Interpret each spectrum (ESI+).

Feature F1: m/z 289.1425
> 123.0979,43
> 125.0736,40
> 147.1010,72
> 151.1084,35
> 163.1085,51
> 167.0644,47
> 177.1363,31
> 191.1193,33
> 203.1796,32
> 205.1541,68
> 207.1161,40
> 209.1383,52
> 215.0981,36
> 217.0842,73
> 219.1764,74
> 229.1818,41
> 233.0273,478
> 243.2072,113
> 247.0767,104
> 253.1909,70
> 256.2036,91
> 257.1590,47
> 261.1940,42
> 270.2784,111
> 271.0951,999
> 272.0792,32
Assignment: The ion is C17H21O4+. This scan alone may not settle the call. Much of the strong signal is not assigned to this ion. Retention 9.1 min.

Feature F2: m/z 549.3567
> 107.0850,96 (C8H11+)
> 109.1008,102 (C8H13+)
> 133.1008,302 (C10H13+)
> 135.1166,239 (C10H15+)
> 201.1635,84 (C15H21+)
> 221.0801,135
> 273.1114,112
> 275.1274,268 (C17H15N4+)
> 277.1426,462
> 291.1217,149
> 291.1584,136 (C18H19N4+)
> 293.1378,683 (C17H17N4O+)
> 325.1771,94
> 329.1742,106 (C21H21N4+)
> 337.1793,238
> 341.1747,239 (C22H21N4+)
> 343.1896,226 (C22H23N4+)
> 345.1722,87
> 355.1901,463 (C23H23N4+ (C13H22O lost))
> 357.1726,507
> 393.2417,224
> 395.2211,417 (C26H27N4+ (C10H18O lost))
> 407.2214,367 (C27H27N4+ (C9H18O lost))
> 411.2447,92
> 412.2809,126
> 413.2309,540 (C26H29N4O+ (C10H16 lost))
> 413.2898,122
> 423.2528,152 (C28H31N4+ (C8H14O lost))
> 425.2311,891 (C27H29N4O+ (C9H16 lost))
> 461.3049,92
> 463.2838,255 (C31H35N4+ (C5H10O lost))
> 479.3172,139
> 481.2936,999 (C31H37N4O+ (C5H8 lost))
> 513.3365,129
> 531.3444,426
> 549.3557,931 (C36H45N4O+ precursor)
Assignment: Tentative composition C36H45N4O+. This scan alone may not settle the call. Confidence 0.76. Retention 9.0 min.

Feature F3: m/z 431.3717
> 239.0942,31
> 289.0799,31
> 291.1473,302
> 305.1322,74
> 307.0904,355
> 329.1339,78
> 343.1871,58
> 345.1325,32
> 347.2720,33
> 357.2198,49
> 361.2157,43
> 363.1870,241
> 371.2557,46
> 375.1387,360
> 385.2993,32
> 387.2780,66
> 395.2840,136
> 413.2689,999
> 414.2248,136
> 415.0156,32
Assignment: Tentative composition C25H51O5+. This ion alone may not settle the call. Much of the strong signal is not assigned to this ion. Retention 9.0 min.

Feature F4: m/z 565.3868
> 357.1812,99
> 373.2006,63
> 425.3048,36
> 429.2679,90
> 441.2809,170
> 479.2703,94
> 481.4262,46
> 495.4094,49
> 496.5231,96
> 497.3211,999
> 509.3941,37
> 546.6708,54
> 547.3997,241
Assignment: Tentative composition C36H53O5+. This scan alone may not settle the call. Much of the strong signal is not assigned to this ion. Retention 9.4 min.

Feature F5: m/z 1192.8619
> 536.3947,93
> 603.5346,18
> 621.4473,232
> 706.4967,478
> 819.5839,243
> 890.6508,231
> 975.6926,237
> 1060.7052,79
> 1117.8643,191 (C60H113N10O9+ (CHNO3 lost))
> 1174.8365,50
> 1192.8584,999 (C61H114N11O12+ precursor)
Assignment: Ion C61H114N11O12+, likely [M+H]+ of C61H113N11O12; structure open. This scan alone may not settle the call. Confidence 0.86. Retention 9.3 min.
Candidates for C61H113N11O12 [M+H]+, with the chance of each: CCCCCCCCC(C)C(=O)N1CCCC1C(=O)NC(CC(C)CC(O)CCCC)C(=O)NC(C)C(=O)NC(C)(C)C(=O)NC(C)(C)C(=O)NC(C(=O)NC(C)C(=O)NC(C)(C)C(=O)NC(C)(C)C(=O)NC(C)CN(C)CCO)C(C)CC (in silico) 0.13; something else 0.87

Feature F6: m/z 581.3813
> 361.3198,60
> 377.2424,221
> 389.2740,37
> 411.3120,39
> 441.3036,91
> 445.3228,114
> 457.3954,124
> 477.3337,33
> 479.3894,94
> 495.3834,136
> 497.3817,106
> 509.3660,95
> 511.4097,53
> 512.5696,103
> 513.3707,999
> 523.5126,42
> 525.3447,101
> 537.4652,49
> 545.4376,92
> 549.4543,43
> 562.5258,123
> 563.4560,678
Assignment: Tentative composition C36H53O6+. This scan alone may not settle the call. Retention 9.2 min.

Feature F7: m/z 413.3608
> 95.0850,47 (C7H11+)
> 97.0643,25 (C6H9O+)
> 97.1007,56 (C7H13+)
> 107.0852,17 (C8H11+)
> 109.1008,41 (C8H13+)
> 111.0802,15 (C7H11O+)
> 111.1164,42 (C8H15+)
> 115.0748,15 (C6H11O2+)
> 121.1010,39 (C9H13+)
> 123.1165,38 (C9H15+)
> 125.0957,32 (C8H13O+)
> 125.1322,14 (C9H17+)
> 135.1166,55 (C10H15+)
> 137.1322,16 (C10H17+)
> 139.1116,42 (C9H15O+)
> 149.1322,50 (C11H17+)
> 153.1271,42 (C10H17O+)
> 163.1480,33 (C12H19+)
> 167.1427,31 (C11H19O+)
> 177.1637,29 (C13H21+)
> 181.1580,29 (C12H21O+)
> 191.1794,22 (C14H23+)
> 195.1740,17 (C13H23O+)
> 205.1948,15 (C15H25+)
> 209.1901,18 (C14H25O+)
> 217.0858,31
> 271.1311,14
> 273.1480,39
> 289.1430,264
> 303.3039,51 (C22H39+ (C3H10O4 lost))
> 321.3144,143 (C22H41O+ (C3H8O3 lost))
> 357.2030,43
> 395.2563,38
> 395.3030,17
> 395.3534,101
> 413.3629,999 (C25H49O4+ precursor)
Assignment: The ion is C25H49O4+. Confidence 0.99. Retention 9.2 min.

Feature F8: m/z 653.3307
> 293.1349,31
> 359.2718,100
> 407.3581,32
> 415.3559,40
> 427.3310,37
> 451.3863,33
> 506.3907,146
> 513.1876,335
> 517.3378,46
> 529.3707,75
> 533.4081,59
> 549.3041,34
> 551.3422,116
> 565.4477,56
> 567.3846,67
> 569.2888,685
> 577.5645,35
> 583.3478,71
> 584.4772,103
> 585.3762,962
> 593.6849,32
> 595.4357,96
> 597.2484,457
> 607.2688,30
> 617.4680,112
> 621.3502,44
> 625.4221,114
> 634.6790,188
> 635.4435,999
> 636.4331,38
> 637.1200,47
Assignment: Tentative composition C33H50N4NaO6S+. This scan alone may not settle the call. Much of the strong signal is not assigned to this ion. Retention 8.9 min.

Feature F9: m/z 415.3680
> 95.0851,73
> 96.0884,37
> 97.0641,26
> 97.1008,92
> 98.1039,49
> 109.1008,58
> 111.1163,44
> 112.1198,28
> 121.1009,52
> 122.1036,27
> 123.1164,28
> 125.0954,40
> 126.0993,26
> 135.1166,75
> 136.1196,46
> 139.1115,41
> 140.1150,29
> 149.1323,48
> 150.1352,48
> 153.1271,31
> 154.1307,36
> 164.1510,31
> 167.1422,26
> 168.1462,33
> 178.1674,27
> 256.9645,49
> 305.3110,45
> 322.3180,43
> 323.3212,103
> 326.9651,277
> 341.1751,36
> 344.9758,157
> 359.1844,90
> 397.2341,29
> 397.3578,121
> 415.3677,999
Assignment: Tentative composition C25H49O4+. The selected precursor is its M+2 isotope peak. Retention 9.0 min.

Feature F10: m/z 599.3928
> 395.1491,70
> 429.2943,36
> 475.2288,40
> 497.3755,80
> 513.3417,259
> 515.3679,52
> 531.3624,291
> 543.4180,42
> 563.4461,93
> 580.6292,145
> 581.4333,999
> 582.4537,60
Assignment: Tentative composition C36H55O7+. This scan alone may not settle the call. Much of the strong signal is not assigned to this ion. Retention 9.3 min.

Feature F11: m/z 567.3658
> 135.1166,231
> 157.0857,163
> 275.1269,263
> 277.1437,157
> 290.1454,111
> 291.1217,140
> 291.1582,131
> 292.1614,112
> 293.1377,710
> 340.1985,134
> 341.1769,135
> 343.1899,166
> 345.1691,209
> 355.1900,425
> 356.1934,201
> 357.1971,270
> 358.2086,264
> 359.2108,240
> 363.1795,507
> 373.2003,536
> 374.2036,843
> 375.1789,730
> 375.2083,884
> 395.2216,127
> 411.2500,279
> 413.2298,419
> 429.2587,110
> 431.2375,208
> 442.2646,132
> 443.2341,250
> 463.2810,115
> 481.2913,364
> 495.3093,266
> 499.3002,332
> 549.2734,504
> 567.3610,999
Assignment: Fragments with one fitting formula: 157.0857 C8H13O3+, 135.1166 C10H15+. Retention 9.0 min.

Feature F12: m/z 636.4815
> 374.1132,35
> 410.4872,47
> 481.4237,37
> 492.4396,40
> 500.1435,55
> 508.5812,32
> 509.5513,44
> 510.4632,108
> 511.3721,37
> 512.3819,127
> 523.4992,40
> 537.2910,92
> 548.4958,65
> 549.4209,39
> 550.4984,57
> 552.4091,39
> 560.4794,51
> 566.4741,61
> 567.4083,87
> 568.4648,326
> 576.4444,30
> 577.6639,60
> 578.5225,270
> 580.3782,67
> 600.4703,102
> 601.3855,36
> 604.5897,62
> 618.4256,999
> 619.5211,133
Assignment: Tentative composition C37H66NO7+. Retention 9.2 min.

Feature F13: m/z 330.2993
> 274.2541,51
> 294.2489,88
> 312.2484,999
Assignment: Tentative composition C19H40NO3+. Much of the strong signal is not assigned to this ion. Retention 9.0 min.

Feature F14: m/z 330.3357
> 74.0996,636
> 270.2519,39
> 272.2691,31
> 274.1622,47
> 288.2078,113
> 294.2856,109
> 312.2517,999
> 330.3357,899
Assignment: Tentative composition C20H44NO2+. Much of the strong signal is not assigned to this ion. Retention 9.2 min.

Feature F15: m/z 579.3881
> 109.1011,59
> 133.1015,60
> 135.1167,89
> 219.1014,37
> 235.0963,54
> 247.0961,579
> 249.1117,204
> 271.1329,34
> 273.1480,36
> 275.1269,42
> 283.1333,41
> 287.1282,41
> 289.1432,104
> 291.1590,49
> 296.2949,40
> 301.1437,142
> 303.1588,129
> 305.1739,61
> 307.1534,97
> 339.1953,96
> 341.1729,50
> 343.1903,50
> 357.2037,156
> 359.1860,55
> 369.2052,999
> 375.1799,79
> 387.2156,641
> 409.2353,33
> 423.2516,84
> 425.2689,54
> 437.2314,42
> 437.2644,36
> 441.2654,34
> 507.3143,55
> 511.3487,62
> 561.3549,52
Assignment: Fragments with one fitting formula: 135.1167 C10H15+, 109.1011 C8H13+. Retention 9.0 min.

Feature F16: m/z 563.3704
> 177.0293,41
> 355.1867,94
> 371.2321,72
> 393.3515,33
> 423.2914,32
> 427.2946,139
> 439.2934,145
> 461.2717,40
> 477.3648,72
> 479.3610,62
> 493.3953,63
> 494.5079,89
> 495.3442,999 (C32H47O4+ (C4H4O lost))
> 507.3201,51
> 527.4212,61
> 544.4966,80
> 545.4276,457
Assignment: Tentative composition C36H51O5+. This ion alone may not settle the call. Confidence 0.80. Retention 9.2 min.

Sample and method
Source given for the study: soil microbial community
Acquired on: LTQ Orbitrap Velos Pro
Treatment: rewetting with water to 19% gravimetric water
Material: arid grassland soil
Method: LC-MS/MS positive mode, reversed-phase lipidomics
Time: 90 min after wet-up
Study: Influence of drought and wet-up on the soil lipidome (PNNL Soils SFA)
